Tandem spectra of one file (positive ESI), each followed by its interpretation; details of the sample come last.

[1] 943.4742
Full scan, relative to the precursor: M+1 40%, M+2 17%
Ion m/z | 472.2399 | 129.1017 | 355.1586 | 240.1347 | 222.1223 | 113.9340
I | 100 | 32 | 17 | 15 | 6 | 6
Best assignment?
Ion C40H67N10O16+, likely [2M+H]+ of C20H33N5O8; structure open. Another ion of the same compound would help confirm this. It comes off at 3.9 min. CE 32.
Assigned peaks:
240.1347 C11H18N3O3+
129.1017 C6H13N2O+

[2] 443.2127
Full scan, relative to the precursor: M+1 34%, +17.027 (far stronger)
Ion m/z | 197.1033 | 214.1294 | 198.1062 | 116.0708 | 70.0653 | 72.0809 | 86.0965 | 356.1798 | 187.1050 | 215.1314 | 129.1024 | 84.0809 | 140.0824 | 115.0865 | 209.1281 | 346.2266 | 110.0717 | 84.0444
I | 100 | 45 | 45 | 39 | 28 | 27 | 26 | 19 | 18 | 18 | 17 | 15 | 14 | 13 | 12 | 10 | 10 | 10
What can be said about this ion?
By mass alone: 129.1024 C6H13N2O+, 116.0708 C5H10NO2+, 115.0865 C5H11N2O+, 110.0717 C5H8N3+, 86.0965 C5H12N+, 84.0809 C5H10N+, 84.0444 C4H6NO+, 72.0809 C4H10N+, 70.0653 C4H8N+. Possible markers: 86.0965 (leucine or isoleucine immonium), 70.0653 (proline immonium). No confident formula. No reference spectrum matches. It comes off at 4.4 min. CE 32.

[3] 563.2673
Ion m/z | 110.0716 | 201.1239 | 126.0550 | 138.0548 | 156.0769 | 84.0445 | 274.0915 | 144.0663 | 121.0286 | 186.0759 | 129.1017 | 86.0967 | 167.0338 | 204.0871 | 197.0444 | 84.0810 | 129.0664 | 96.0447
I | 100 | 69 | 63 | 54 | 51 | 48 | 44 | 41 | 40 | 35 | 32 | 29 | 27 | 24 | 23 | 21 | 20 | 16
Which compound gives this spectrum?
Tentative formulas, best first: C22H39N6O11+ 0.71. If right, neutral C22H38N6O11, [M+H]+. Under C22H39N6O11+: fragments: 274.0915 C11H16NO7+, 201.1239 C9H17N2O3+, 197.0444 C9H9O5+, 186.0759 C8H12NO4+, 167.0338 C8H7O4+, 156.0769 C6H10N3O2+, 144.0663 C6H10NO3+, 138.0548 C7H8NO2+, 129.1017 C6H13N2O+, 129.0664 C5H9N2O2+, 126.0550 C6H8NO2+, 121.0286 C7H5O2+, 110.0716 C5H8N3+, 96.0447 C5H6NO+, 86.0967 C5H12N+, 84.0810 C5H10N+, 84.0445 C4H6NO+. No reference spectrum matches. The spectrum may be mixed. It comes off at 4.1 min. CE 32.

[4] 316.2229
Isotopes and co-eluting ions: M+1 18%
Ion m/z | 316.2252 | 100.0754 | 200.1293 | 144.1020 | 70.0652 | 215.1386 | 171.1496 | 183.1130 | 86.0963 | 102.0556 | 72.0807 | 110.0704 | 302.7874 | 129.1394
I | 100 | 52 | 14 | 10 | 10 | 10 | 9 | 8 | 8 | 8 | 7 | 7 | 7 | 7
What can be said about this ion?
Tentative formulas, best first: C15H30N3O4+ 0.86. If right, neutral C15H29N3O4, [M+H]+. Under C15H30N3O4+: fragment formulas: 215.1386 C10H19N2O3+, 183.1130 C9H15N2O2+, 171.1496 C9H19N2O+, 144.1020 C7H14NO2+, 129.1394 C7H17N2+, 110.0704 C5H8N3+, 102.0556 C4H8NO2+, 100.0754 C5H10NO+, 86.0963 C5H12N+, 72.0807 C4H10N+, 70.0652 C4H8N+. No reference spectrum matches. It comes off at 4.0 min. CE 32.

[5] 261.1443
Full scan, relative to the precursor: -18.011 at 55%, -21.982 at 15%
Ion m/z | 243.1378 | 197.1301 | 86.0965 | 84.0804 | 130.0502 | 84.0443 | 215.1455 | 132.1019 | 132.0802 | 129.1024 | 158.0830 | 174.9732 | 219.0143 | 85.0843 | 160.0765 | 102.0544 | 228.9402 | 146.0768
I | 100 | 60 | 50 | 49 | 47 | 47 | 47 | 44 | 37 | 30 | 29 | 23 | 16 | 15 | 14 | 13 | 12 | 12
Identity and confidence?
The ion is C11H21N2O5+. Likely class: Carboxylic acids and derivatives. It comes off at 4.0 min. CE 32.
Ranked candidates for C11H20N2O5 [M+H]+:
gamma-Glutamylleucine, CC(C)CC(NC(=O)CCC(N)C(=O)O)C(=O)O: 22%
gamma-Glu-Ile, CCC(C)C(NC(=O)CCC(N)C(=O)O)C(=O)O: 11%
Glu-Leu, CC(C)CC(NC(=O)C(N)CCC(=O)O)C(=O)O: 8%
something else: 59%
Assigned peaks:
160.0765 C10H10NO+
158.0830 C10H10N2+•
132.1019 C6H14NO2+
132.0802 C9H10N+
130.0502 C5H8NO3+
129.1024 C6H13N2O+
102.0544 C4H8NO2+
86.0965 C5H12N+
84.0804 C5H10N+
84.0443 C4H6NO+

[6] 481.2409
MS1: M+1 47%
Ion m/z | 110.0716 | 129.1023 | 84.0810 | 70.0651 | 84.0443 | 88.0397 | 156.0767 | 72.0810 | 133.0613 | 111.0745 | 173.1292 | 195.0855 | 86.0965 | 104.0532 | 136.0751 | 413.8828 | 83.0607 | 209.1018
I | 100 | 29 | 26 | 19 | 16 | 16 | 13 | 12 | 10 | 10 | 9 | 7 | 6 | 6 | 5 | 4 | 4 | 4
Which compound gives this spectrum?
By mass alone: 173.1292 C8H17N2O2+, 156.0767 C6H10N3O2+, 129.1023 C6H13N2O+, 110.0716 C5H8N3+, 88.0397 C3H6NO2+, 86.0965 C5H12N+, 84.0810 C5H10N+, 84.0443 C4H6NO+, 72.0810 C4H10N+, 70.0651 C4H8N+. Possible markers: 110.0716 (histidine immonium), 84.0810 (lysine or pipecolate immonium), 84.0443 (glutamate or glutamine fragment). Tentative formulas, best first: C21H33N6O7+ 0.21. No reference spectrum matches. It comes off at 3.8 min. CE 32.

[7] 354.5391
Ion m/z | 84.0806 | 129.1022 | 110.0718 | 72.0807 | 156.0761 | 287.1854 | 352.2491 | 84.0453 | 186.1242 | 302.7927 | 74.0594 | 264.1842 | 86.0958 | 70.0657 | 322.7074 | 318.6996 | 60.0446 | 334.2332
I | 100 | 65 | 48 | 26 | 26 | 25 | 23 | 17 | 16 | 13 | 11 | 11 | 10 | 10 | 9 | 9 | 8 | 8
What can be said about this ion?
By mass alone: 129.1022 C6H13N2O+, 84.0806 C5H10N+, 72.0807 C4H10N+, 70.0657 C4H8N+, 60.0446 C2H6NO+. Possible markers: 84.0806 (lysine or pipecolate immonium). No confident formula. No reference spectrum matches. The spectrum may be mixed. It comes off at 4.1 min. CE 32.

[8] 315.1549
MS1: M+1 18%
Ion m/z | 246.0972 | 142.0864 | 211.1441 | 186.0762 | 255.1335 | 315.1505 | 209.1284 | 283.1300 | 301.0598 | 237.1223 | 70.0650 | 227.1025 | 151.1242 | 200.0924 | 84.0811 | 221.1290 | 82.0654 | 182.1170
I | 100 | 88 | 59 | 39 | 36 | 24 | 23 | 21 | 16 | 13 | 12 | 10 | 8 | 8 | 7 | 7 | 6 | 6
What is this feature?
Ion formula probably C14H23N2O6+. It comes off at 4.3 min. CE 32.
Assigned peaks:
283.1300 C13H19N2O5+ (CH4O lost)
255.1335 C12H19N2O4+ (C2H4O2 lost)
246.0972 C10H16NO6+ (C4H7N lost)
227.1025 C10H15N2O4+ (C4H8O2 lost)
221.1290 C12H17N2O2+ (C2H6O4 lost)
211.1441 C11H19N2O2+
209.1284 C11H17N2O2+
200.0924 C9H14NO4+
186.0762 C8H12NO4+
182.1170 C10H16NO2+
142.0864 C7H12NO2+
84.0811 C5H10N+
82.0654 C5H8N+
70.0650 C4H8N+

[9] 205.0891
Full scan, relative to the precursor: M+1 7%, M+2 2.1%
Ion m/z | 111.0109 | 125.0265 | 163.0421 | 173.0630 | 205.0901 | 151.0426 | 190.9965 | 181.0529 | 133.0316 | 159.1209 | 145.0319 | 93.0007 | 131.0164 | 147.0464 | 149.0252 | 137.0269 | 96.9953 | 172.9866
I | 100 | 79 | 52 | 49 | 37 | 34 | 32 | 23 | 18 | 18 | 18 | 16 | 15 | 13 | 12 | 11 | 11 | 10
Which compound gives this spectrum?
Losses from the precursor: CH4O to 173.0630, C3H6 to 163.0421, C5H8 to 137.0269. Tentative formulas, best first: C9H17O3S+ 0.83. Under C9H17O3S+: fragments: 173.0630 C8H13O2S+, 163.0421 C6H11O3S+, 151.0426 C5H11O3S+, 145.0319 C6H9O2S+, 137.0269 C4H9O3S+, 133.0316 C5H9O2S+, 131.0164 C5H7O2S+, 125.0265 C3H9O3S+, 111.0109 C2H7O3S+, 96.9953 CH5O3S+, 93.0007 C2H5O2S+. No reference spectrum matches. It comes off at 3.8 min. CE 32.

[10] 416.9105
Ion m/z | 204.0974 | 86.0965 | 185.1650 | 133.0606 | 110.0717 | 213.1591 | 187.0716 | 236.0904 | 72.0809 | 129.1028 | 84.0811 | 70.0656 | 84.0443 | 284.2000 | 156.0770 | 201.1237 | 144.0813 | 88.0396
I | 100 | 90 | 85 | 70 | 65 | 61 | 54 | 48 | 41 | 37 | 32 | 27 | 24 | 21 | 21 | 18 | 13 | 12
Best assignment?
By mass alone: 156.0770 C6H10N3O2+, 144.0813 C10H10N+, 129.1028 C6H13N2O+, 110.0717 C5H8N3+, 88.0396 C3H6NO2+, 86.0965 C5H12N+, 84.0811 C5H10N+, 84.0443 C4H6NO+, 72.0809 C4H10N+, 70.0656 C4H8N+. Possible markers: 110.0717 (histidine immonium), 86.0965 (leucine or isoleucine immonium), 84.0811 (lysine or pipecolate immonium). No confident formula. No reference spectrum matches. The spectrum may be mixed. It comes off at 4.1 min. CE 32.

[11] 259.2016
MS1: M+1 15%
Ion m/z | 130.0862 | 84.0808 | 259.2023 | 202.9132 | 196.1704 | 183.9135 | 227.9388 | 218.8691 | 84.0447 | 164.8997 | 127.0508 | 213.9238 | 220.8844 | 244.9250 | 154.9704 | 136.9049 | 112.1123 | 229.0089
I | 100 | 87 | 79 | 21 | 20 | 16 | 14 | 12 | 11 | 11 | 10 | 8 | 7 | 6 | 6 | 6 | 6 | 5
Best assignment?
Tentative formulas, best first: C13H27N2O3+ 0.62. If right, neutral C13H26N2O3, [M+H]+. Under C13H27N2O3+: fragment formulas: 196.1704 C12H22NO+, 130.0862 C6H12NO2+, 127.0508 C5H7N2O2+, 112.1123 C7H14N+, 84.0808 C5H10N+, 84.0447 C4H6NO+. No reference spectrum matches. It comes off at 4.2 min. CE 32.

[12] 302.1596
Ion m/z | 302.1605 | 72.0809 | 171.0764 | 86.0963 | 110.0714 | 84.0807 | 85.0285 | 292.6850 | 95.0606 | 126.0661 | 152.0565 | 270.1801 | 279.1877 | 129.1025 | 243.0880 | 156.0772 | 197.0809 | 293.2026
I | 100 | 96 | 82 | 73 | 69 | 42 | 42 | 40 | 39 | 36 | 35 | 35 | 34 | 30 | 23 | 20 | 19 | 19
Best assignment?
The ion is C14H24NO6+. This scan alone may not settle the call. The spectrum may be mixed. It comes off at 3.9 min. CE 32.

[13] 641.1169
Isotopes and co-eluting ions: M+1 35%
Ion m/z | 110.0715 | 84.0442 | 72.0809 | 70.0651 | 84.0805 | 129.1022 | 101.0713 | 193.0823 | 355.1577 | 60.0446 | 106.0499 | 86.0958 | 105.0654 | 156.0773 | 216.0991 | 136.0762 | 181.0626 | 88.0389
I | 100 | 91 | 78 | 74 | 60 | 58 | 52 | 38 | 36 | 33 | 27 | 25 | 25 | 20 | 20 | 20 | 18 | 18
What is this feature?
By mass alone: 136.0762 C8H10NO+, 129.1022 C6H13N2O+, 110.0715 C5H8N3+, 106.0499 C3H8NO3+, 105.0654 C3H9N2O2+, 101.0713 C4H9N2O+, 88.0389 C3H6NO2+, 84.0805 C5H10N+, 84.0442 C4H6NO+, 72.0809 C4H10N+, 70.0651 C4H8N+, 60.0446 C2H6NO+. Possible markers: 136.0762 (tyrosine immonium), 110.0715 (histidine immonium), 84.0805 (lysine or pipecolate immonium). No confident formula. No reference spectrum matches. It comes off at 4.5 min. CE 32.

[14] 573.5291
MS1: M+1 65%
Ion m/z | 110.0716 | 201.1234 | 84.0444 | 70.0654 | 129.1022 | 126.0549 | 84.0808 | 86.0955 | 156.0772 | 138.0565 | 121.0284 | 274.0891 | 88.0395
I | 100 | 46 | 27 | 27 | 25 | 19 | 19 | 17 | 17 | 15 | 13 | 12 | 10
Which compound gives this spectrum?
By mass alone: 156.0772 C6H10N3O2+, 129.1022 C6H13N2O+, 126.0549 C6H8NO2+, 110.0716 C5H8N3+, 88.0395 C3H6NO2+, 84.0808 C5H10N+, 84.0444 C4H6NO+, 70.0654 C4H8N+. Possible markers: 110.0716 (histidine immonium), 84.0808 (lysine or pipecolate immonium), 84.0444 (glutamate or glutamine fragment). No confident formula. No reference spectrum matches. It comes off at 4.1 min. CE 32.

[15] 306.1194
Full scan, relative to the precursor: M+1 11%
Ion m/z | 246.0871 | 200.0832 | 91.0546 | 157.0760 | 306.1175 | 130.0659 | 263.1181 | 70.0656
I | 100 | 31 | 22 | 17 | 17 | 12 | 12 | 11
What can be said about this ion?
Tentative formulas, best first: C13H16N5O4+ 0.58. If right, neutral C13H15N5O4, [M+H]+. Under C13H16N5O4+: fragment formulas: 246.0871 C12H12N3O3+, 157.0760 C10H9N2+, 130.0659 C9H8N+, 91.0546 C7H7+, 70.0656 C4H8N+. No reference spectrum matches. It comes off at 4.3 min. CE 32.

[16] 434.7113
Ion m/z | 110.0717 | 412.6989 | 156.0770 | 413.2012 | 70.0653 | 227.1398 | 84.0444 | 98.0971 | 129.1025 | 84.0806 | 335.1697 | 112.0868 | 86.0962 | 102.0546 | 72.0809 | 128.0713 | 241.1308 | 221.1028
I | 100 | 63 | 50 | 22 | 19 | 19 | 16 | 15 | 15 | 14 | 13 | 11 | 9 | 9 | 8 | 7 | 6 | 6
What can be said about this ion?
By mass alone: 156.0770 C6H10N3O2+, 129.1025 C6H13N2O+, 128.0713 C6H10NO2+, 112.0868 C5H10N3+, 110.0717 C5H8N3+, 102.0546 C4H8NO2+, 86.0962 C5H12N+, 84.0806 C5H10N+, 84.0444 C4H6NO+, 72.0809 C4H10N+, 70.0653 C4H8N+. Possible markers: 110.0717 (histidine immonium), 84.0444 (glutamate or glutamine fragment), 70.0653 (proline immonium). No confident formula. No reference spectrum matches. The spectrum may be mixed. It comes off at 4.5 min. CE 32.

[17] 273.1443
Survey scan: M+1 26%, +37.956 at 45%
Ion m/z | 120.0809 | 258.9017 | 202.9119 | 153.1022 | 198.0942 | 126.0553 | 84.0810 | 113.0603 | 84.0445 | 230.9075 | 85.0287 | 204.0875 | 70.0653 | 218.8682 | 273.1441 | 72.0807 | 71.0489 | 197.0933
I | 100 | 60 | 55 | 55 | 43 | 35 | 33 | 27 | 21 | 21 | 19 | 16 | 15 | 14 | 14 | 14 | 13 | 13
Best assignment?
Losses from the precursor: C8H13NO5 to 70.0653. By mass alone: 153.1022 C8H13N2O+, 126.0553 C6H8NO2+, 120.0809 C8H10N+, 113.0603 C6H9O2+, 85.0287 C4H5O2+, 84.0810 C5H10N+, 84.0445 C4H6NO+, 72.0807 C4H10N+, 71.0489 C4H7O+, 70.0653 C4H8N+. Possible markers: 120.0809 (phenylalanine immonium), 84.0810 (lysine or pipecolate immonium), 84.0445 (glutamate or glutamine fragment). No confident formula. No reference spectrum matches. It comes off at 3.8 min. CE 32.

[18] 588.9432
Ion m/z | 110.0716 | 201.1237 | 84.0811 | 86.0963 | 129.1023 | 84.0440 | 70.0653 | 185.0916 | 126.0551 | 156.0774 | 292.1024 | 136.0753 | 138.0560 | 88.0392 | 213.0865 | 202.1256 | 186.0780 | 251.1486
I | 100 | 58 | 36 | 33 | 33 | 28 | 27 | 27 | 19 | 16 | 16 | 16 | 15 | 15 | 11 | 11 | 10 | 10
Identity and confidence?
By mass alone: 129.1023 C6H13N2O+, 126.0551 C6H8NO2+, 110.0716 C5H8N3+, 88.0392 C3H6NO2+, 86.0963 C5H12N+, 84.0811 C5H10N+, 84.0440 C4H6NO+, 70.0653 C4H8N+. Possible markers: 110.0716 (histidine immonium), 86.0963 (leucine or isoleucine immonium), 84.0811 (lysine or pipecolate immonium). No confident formula. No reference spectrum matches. It comes off at 4.1 min. CE 32.

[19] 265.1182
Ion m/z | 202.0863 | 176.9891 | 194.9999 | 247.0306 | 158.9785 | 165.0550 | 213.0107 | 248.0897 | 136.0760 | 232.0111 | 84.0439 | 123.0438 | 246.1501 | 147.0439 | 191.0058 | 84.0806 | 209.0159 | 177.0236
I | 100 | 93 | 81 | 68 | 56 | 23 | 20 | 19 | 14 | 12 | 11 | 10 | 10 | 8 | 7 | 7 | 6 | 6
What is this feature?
The ion is C13H17N2O4+. The spectrum may be mixed. It comes off at 3.8 min. CE 32.

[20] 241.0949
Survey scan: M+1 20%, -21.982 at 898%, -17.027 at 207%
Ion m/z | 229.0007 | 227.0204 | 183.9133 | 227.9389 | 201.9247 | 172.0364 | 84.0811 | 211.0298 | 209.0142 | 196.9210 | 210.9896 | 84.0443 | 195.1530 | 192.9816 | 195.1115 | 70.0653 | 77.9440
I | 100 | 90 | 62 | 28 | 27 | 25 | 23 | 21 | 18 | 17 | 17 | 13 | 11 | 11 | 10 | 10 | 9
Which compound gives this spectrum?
The ion is C12H14N2NaO2+. Another ion of the same compound would help confirm this. Some main peaks are unassigned, so the spectrum may be mixed. It comes off at 4.1 min. CE 32.

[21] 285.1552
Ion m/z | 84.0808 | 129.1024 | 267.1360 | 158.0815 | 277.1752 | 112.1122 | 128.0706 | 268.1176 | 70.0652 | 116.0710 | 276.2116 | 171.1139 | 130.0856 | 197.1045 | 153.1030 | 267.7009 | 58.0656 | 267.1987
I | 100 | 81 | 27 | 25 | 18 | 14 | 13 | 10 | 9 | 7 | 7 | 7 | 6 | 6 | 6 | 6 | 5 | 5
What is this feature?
By mass alone: 158.0815 C7H12NO3+, 129.1024 C6H13N2O+, 128.0706 C6H10NO2+, 116.0710 C5H10NO2+, 112.1122 C7H14N+, 84.0808 C5H10N+, 70.0652 C4H8N+, 58.0656 C3H8N+. Possible markers: 84.0808 (lysine or pipecolate immonium). Tentative formulas, best first: C12H21N4O4+ 0.16. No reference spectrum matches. It comes off at 4.4 min. CE 32.

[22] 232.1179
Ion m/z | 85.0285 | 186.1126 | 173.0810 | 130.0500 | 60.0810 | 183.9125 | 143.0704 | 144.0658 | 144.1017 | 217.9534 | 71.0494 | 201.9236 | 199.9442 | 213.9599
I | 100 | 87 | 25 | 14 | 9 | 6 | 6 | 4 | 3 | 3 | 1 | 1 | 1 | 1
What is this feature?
Ion formula probably C10H18NO5+. The call may need more than this one scan. The spectrum may be mixed. It comes off at 4.2 min. CE 32.
Ranked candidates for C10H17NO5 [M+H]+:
CC(C)CC(=O)NC(CCC(=O)O)C(=O)O: 7%
2-(2-methylbutanoylamino)pentanedioic acid, CCC(C)C(=O)NC(CCC(=O)O)C(=O)O: 3%
something else: 90%
Assigned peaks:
186.1126 C9H16NO3+ (CH2O2 lost)
173.0810 C8H13O4+ (C2H5NO lost)
143.0704 C7H11O3+ (C3H7NO2 lost)
130.0500 C5H8NO3+
85.0285 C4H5O2+
60.0810 C3H10N+

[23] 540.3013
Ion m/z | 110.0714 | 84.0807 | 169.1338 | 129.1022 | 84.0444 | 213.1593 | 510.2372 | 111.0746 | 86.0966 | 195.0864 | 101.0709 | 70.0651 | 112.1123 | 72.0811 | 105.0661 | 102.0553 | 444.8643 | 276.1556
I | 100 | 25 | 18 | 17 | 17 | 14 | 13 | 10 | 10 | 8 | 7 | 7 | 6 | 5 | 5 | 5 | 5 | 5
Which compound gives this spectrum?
By mass alone: 169.1338 C9H17N2O+, 129.1022 C6H13N2O+, 112.1123 C7H14N+, 110.0714 C5H8N3+, 105.0661 C3H9N2O2+, 102.0553 C4H8NO2+, 101.0709 C4H9N2O+, 86.0966 C5H12N+, 84.0807 C5H10N+, 84.0444 C4H6NO+, 72.0811 C4H10N+, 70.0651 C4H8N+. Possible markers: 110.0714 (histidine immonium), 84.0807 (lysine or pipecolate immonium), 84.0444 (glutamate or glutamine fragment). No confident formula. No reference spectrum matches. The spectrum may be mixed. It comes off at 4.4 min. CE 32.

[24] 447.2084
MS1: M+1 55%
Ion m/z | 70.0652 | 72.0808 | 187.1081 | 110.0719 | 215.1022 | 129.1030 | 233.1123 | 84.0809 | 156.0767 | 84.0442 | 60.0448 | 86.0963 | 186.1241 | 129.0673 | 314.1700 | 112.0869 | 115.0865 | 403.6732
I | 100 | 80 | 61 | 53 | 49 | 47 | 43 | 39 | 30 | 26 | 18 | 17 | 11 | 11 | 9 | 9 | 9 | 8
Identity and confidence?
By mass alone: 156.0767 C6H10N3O2+, 115.0865 C5H11N2O+, 112.0869 C5H10N3+, 86.0963 C5H12N+, 84.0809 C5H10N+, 84.0442 C4H6NO+, 72.0808 C4H10N+, 70.0652 C4H8N+, 60.0448 C2H6NO+. Possible markers: 86.0963 (leucine or isoleucine immonium), 84.0809 (lysine or pipecolate immonium), 84.0442 (glutamate or glutamine fragment). No confident formula. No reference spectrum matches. It comes off at 4.4 min. CE 32.

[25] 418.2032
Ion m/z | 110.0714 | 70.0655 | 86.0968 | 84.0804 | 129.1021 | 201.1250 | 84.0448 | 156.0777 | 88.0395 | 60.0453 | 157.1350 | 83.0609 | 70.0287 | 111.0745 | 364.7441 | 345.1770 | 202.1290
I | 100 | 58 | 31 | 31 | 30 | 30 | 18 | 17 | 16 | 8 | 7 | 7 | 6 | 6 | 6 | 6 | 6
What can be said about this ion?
By mass alone: 129.1021 C6H13N2O+, 110.0714 C5H8N3+, 88.0395 C3H6NO2+, 86.0968 C5H12N+, 84.0804 C5H10N+, 84.0448 C4H6NO+, 83.0609 C4H7N2+, 70.0655 C4H8N+, 70.0287 C3H4NO+. Possible markers: 110.0714 (histidine immonium), 86.0968 (leucine or isoleucine immonium), 84.0804 (lysine or pipecolate immonium). No confident formula. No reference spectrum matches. The spectrum may be mixed. It comes off at 4.1 min. CE 32.

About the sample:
Organism: Homo sapiens
Acquired on: Thermo Q Exactive HF-X Orbitrap
Study design: Pilot study testing the feasibility of untargeted metabolomics on human seminal plasma from a cohort on environmental effects on sperm and development. Samples are grouped by semen quality and live birth outcome, alongside NIST plasma reference material and pooled QC samples.
Material: seminal plasma
Birth outcome: Live birth
Clinical group: normal semen quality
This injection: seminal quality: NSQ; chromatography: Reversed phase; Acquity UPLC HSS T3 C18 (100 x 2.1mm, 1.8um)
Dataset: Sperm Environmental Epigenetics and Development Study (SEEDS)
